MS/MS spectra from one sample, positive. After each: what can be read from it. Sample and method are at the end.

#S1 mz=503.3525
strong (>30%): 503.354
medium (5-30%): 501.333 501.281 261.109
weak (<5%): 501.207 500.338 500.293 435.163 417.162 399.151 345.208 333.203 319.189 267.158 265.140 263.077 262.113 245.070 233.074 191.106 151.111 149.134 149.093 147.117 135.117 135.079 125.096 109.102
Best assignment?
Low-mass fragments fit 149.134 C11H17+, 109.102 C8H13+. No confident formula. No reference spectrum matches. Observed at 5.6 min.

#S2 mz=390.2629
strong (>30%): 355.262 309.257 145.101 [C11H13+] 85.029 [C4H5O2+]
medium (5-30%): 390.262 [C23H36NO4+ (precursor)] 388.304 356.266 337.252 319.238 310.261 245.153 [C16H21O2+ loss of C7H15NO2] 227.179 [C17H23+ loss of C6H13NO4] 215.179 [C16H23+ loss of C7H13NO4] 213.164 [C16H21+ loss of C7H15NO4] 201.163 [C15H21+ loss of C8H15NO4] 199.148 [C15H19+ loss of C8H17NO4] 161.132 [C12H17+] 159.117 [C12H15+] 149.132 [C11H17+] 147.117 [C11H15+] 144.102 [C7H14NO2+] 133.101 [C10H13+] 131.087 [C10H11+] 121.101 [C9H13+] 119.085 [C9H11+] 107.085 [C8H11+] 105.070 [C8H9+] 95.086 [C7H11+]
Which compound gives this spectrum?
Composition C23H36NO4+; not identified further. Class: Fatty Acyls. A better scan would help confirm this. Estimated probability 0.98. Observed at 5.6 min.

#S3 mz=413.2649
strong (>30%): 413.265 [C24H38NaO4+ (precursor)]
weak (<5%): 411.278 411.225 410.263 401.754 392.747 371.218 [C21H32NaO4+ loss of C3H6] 356.262 355.256 353.201 309.255 263.077 245.068 215.180 [C16H23+ loss of C8H15NaO4] 189.162 175.145 163.148 [C12H19+] 161.131 159.116 145.103 [C11H13+] 135.117 [C10H15+] 133.101 121.102 [C9H13+] 119.086 [C9H11+] 109.102 [C8H13+] 107.085 95.085 [C7H11+] 81.072 [C6H9+]
What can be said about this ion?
C24H38NaO4+; most likely C24H38O4 as [M+Na]+. No structure assigned. A better scan would help confirm this. Estimated probability 0.71. Observed at 5.6 min.
Possible structures for C24H38O4 [M+Na]+ (probability): 12-Ketolithocholic acid, CC(CCC(=O)O)C1CCC2C3CCC4CC(O)CCC4(C)C3CC(=O)C12C: 18%; Apocholic acid, CC(CCC(=O)O)C1CCC2=C3CCC4CC(O)CCC4(C)C3CC(O)C21C: 12%; 3beta,6beta-Dihydroxychol-4-en-24-oic Acid, CC(CCC(=O)O)C1CCC2C3CC(O)C4=CC(O)CCC4(C)C3CCC12C: 9%; CC(CCC(=O)O)C1CCC2C3CC(=O)C4CC(O)CCC4(C)C3CCC12C: 4%; 3beta-Hydroxy-11-oxo-5beta-cholan-24-oic Acid, CC(CCC(=O)O)C1CCC2C3CCC4CC(O)CCC4(C)C3C(=O)CC12C: 3%; not listed: 54%

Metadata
Species: Homo sapiens
Mass spectrometer: impact
Extract: methanol-water (1:1)
Material: feces
Method: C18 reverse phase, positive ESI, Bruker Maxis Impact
Clinical group: healthy
Dataset: SEED Grants - - Fecal
Keywords: GNPS, SEED Grants, Metabolomics, Fecal
